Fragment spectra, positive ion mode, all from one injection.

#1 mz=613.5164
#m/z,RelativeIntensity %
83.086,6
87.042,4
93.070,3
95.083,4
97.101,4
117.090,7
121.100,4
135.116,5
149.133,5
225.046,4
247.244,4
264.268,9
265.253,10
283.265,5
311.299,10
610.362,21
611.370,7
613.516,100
Low-mass fragments fit 149.133 C11H17+, 97.101 C7H13+, 93.070 C7H9+, 83.086 C6H11+. Retention time: 9.4 min.

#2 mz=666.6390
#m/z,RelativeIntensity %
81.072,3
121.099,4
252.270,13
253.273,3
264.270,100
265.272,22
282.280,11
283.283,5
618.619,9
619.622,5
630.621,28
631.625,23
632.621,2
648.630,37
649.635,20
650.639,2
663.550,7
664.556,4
C42H84NO4+; most likely C42H83NO4 as [M+H]+. No structure assigned. (p = 0.98). Retention time: 8.7 min.
Assigned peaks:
  252.270: C17H34N+
  264.270: C18H34N+
  282.280: C18H36NO+
  618.619: C41H80NO2+ loss of CH4O2
  630.621: C42H80NO2+ loss of 2 H2O
  648.630: C42H82NO3+ loss of H2O

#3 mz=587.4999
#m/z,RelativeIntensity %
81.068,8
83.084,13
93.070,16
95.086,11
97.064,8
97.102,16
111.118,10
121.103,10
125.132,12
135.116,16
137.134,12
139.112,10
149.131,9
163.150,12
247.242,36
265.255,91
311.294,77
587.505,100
Ion formula probably C36H68NaO4+. (p = 0.71). Retention time: 8.8 min.
Assigned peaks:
  93.070: C7H9+
  95.086: C7H11+
  97.102: C7H13+
  111.118: C8H15+
  135.116: C10H15+
  139.112: C9H15O+
  247.242: C18H31+
  311.294: C20H39O2+
  587.505: C36H68NaO4+ (precursor)

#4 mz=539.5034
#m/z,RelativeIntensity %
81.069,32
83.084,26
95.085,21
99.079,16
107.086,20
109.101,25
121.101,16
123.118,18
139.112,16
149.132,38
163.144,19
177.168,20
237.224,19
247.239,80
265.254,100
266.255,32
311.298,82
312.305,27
Ion formula probably C34H67O4+. A better scan would help confirm this. Much of the strong signal is not assigned to this ion. Retention time: 8.3 min.

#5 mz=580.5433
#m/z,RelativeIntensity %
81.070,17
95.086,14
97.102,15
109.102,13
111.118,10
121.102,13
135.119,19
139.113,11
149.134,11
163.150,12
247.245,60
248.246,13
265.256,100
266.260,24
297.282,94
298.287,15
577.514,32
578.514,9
Low-mass fragments fit 121.102 C9H13+, 109.102 C8H13+, 97.102 C7H13+, 95.086 C7H11+, 81.070 C6H9+. Retention time: 10.0 min.

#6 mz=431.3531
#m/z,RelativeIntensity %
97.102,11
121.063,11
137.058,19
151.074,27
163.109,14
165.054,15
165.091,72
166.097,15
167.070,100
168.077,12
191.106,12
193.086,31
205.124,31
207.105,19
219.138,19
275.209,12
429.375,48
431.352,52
Ion formula probably C28H47O3+. (p = 0.83). Retention time: 9.1 min.
Assigned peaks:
  97.102: C7H13+
  165.091: C10H13O2+
  167.070: C9H11O3+
  191.106: C12H15O2+
  193.086: C11H13O3+
  205.124: C13H17O2+
  219.138: C14H19O2+
  431.352: C28H47O3+ (precursor)

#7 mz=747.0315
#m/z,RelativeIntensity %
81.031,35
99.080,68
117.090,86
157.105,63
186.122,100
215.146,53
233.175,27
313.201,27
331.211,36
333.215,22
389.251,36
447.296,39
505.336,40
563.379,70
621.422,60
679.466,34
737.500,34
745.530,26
Unknown. Retention time: 8.2 min.

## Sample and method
Organism or sample type: Homo sapiens
Mass spectrometer: maXis
Preparation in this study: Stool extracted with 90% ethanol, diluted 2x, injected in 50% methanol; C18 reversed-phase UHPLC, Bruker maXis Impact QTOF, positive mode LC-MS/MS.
Run details: cesarean delivery: No; treatment: antibiotic use: <1 week; extract: 90% ethanol; material: stool; clinical group: rotavirus vaccine responder
Project: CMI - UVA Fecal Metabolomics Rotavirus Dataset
Tags: CMI, GNPS, Fecal, Metabolomics
